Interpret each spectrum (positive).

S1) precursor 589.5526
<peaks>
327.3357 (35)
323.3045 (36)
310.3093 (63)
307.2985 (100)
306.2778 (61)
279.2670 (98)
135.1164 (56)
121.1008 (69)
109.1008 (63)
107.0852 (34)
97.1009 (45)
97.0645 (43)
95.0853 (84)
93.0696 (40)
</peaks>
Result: Best ion formula, uncertain: C39H73O3+. (p = 0.59). tR 59.9 min.
Peak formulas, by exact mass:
  93.0696 C7H9+
  95.0853 C7H11+
  97.0645 C6H9O+
  97.1009 C7H13+
  107.0852 C8H11+
  109.1008 C8H13+
  121.1008 C9H13+
  135.1164 C10H15+
  279.2670 C19H35O+
  307.2985 C21H39O+

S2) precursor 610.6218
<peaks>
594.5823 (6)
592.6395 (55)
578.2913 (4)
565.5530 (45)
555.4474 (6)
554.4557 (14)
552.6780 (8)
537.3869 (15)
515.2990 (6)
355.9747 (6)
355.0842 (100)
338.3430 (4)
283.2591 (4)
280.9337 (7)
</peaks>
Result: Reads as siloxane background ion. This scan alone may not settle the call. (p = 0.93). tR 60.0 min.

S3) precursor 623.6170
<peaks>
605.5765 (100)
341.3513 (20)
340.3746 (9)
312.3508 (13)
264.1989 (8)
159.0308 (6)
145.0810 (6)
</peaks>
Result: Reads as inorganic or metal-containing ion. This scan alone may not settle the call. (p = 0.78). tR 60.0 min.

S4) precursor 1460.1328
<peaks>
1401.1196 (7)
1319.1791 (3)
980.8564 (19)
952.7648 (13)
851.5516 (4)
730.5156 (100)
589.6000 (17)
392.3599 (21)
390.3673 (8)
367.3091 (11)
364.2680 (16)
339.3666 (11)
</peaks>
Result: Best ion formula, uncertain: C82H161N2O14P2+. Another ion of the same compound would help confirm this. Much of the strong signal is not assigned to this ion. tR 59.9 min.

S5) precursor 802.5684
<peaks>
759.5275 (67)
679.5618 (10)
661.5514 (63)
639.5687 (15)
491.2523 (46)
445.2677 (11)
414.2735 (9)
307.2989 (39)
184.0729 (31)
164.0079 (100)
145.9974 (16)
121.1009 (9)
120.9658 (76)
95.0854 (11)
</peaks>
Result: Best ion formula, uncertain: C45H82NNaO7P+. (p = 0.88). tR 59.7 min.
Peak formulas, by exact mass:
  95.0854 C7H11+
  121.1009 C9H13+
  145.9974 C2H6NNaO3P+
  164.0079 C2H8NNaO4P+
  307.2989 C21H39O+
  414.2735 C20H42NNaO4P+
  445.2677 C21H43NaO6P+
  491.2523 C25H41NaO6P+
  661.5514 C43H74NaO3+
  759.5275 C43H77NaO7P+ loss of C2H5N

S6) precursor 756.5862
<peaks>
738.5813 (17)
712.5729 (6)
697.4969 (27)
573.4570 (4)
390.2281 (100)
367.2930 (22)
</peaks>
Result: Composition C43H83NO7P+; not identified further. This scan alone may not settle the call. tR 59.9 min.

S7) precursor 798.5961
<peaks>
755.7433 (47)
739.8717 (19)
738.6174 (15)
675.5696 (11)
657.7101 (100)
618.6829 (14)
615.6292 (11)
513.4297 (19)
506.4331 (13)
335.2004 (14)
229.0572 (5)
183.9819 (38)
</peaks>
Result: Best ion formula, uncertain: C45H85NO8P+. This scan alone may not settle the call. Much of the strong signal is not assigned to this ion. tR 60.0 min.

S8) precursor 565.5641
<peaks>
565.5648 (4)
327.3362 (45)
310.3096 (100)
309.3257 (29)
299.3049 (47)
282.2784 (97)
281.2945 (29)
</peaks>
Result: [M+H]+ of C36H72N2O2; probably N-[2-(hexadecanoylamino)ethyl]octadecanamide, CCCCCCCCCCCCCCCCCC(=O)NCCNC(=O)CCCCCCCCCCCCCCC or a near isomer. (p = 0.73). tR 59.9 min.
Peak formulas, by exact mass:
  281.2945 C18H37N2+
  282.2784 C18H36NO+
  299.3049 C18H39N2O+
  309.3257 C20H41N2+
  310.3096 C20H40NO+
  327.3362 C20H43N2O+
  565.5648 C36H73N2O2+ precursor
Chance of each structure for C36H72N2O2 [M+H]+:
  N-[2-(hexadecanoylamino)ethyl]octadecanamide, CCCCCCCCCCCCCCCCCC(=O)NCCNC(=O)CCCCCCCCCCCCCCC 73%
  something else 27%

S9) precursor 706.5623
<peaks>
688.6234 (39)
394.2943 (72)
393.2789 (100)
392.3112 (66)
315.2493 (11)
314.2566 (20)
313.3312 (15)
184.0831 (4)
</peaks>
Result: Best ion formula, uncertain: C39H79NO7P+. The selected precursor is its M+2 isotope peak. tR 59.6 min.

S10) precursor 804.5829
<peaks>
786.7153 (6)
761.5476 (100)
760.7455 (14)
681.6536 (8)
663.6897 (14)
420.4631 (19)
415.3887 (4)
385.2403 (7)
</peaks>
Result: Best ion formula, uncertain: C47H83NO7P+. Class: Glycerophospholipids. This scan alone may not settle the call. (p = 0.85). tR 59.8 min.
Peak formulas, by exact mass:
  761.5476 C45H78O7P+ loss of C2H5N

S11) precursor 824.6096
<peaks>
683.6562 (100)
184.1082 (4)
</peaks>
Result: Likely formula C47H86NO8P ([M+H]+, ion C47H87NO8P+). This scan alone may not settle the call. (p = 0.90). tR 60.1 min.

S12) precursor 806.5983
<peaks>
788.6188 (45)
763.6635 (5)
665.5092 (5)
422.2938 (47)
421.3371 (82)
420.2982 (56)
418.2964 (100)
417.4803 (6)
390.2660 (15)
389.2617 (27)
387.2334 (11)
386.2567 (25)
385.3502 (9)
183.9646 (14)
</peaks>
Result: Best ion formula, uncertain: C47H85NO7P+. This scan alone may not settle the call. (p = 0.78). tR 59.8 min.
Peak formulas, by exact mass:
  183.9646 C2H3NO7P+
  418.2964 C25H40NO4+

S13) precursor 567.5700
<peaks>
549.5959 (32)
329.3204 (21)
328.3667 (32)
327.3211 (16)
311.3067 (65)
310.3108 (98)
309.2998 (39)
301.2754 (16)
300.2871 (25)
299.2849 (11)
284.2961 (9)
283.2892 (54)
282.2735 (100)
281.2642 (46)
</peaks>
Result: Best ion formula, uncertain: C36H73N2O2+. The selected precursor is its M+2 isotope peak. tR 60.1 min.

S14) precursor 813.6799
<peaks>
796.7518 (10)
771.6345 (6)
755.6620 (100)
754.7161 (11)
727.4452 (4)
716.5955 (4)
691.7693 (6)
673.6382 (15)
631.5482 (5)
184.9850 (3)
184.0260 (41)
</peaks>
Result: Tentatively the lipid SM 42:2;O2 (C47H93N2O6P, [M+H]+). This scan alone may not settle the call. (p = 0.66). tR 59.9 min.
Peak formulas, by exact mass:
  755.6620 C46H92O5P+ loss of CH2N2O
  771.6345 C44H88N2O6P+ loss of C3H6

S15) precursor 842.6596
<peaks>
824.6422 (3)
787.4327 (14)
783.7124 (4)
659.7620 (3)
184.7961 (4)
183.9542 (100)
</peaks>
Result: Composition C48H93NO8P+; not identified further. This scan alone may not settle the call. (p = 0.95). tR 60.2 min.

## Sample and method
Organism: Mus musculus
Acquired on: LTQ Orbitrap Velos
Study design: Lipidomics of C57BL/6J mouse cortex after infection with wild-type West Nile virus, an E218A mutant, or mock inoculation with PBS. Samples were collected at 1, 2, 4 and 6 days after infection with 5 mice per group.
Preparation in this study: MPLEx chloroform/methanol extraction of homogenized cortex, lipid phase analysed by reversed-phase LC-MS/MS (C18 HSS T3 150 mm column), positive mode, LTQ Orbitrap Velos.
Extract: MPLEx chloroform/methanol, lipid phase
Method: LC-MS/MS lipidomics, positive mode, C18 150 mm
Material: brain cortex
Time: 1 days
Treatment: West Nile virus E218A mutant
Strain: C57BL/6J
Title: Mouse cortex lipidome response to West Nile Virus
Keywords: omics, lipidomics, WNV
